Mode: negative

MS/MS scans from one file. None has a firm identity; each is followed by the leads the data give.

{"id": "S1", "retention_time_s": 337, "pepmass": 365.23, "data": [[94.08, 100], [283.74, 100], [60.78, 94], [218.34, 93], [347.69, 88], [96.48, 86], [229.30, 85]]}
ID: Tentative composition C21H33O5-.

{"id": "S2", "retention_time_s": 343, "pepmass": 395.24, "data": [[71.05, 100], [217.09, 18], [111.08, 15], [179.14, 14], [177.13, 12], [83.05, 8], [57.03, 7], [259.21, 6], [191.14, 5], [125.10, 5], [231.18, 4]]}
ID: Ion formula C22H35O6-; adduct and structure open. A better scan would help confirm this.

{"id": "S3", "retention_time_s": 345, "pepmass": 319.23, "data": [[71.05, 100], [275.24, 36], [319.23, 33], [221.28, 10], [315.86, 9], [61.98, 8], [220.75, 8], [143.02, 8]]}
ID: Tentative composition C20H31O3-.

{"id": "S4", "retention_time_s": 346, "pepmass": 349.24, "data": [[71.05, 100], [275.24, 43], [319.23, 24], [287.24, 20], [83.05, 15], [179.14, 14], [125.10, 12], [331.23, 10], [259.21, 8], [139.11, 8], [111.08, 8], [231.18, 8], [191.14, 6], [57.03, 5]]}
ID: Likely formula C21H34O4 ([M-H]-, ion C21H33O4-).

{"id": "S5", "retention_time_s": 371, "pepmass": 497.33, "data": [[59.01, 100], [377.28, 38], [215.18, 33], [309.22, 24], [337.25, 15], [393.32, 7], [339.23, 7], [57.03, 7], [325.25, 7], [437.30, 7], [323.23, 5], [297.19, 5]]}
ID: Likely formula C31H46O5 ([M-H]-, ion C31H45O5-).

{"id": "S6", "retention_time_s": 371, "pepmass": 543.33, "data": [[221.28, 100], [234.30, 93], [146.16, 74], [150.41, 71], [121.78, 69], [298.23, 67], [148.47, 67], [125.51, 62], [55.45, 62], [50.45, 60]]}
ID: Ion formula C32H47O7-; adduct and structure open. This ion alone may not settle the call.

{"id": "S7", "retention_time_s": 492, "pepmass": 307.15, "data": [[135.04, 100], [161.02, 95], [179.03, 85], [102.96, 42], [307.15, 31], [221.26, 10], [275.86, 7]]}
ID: Tentative composition C17H23O5-.
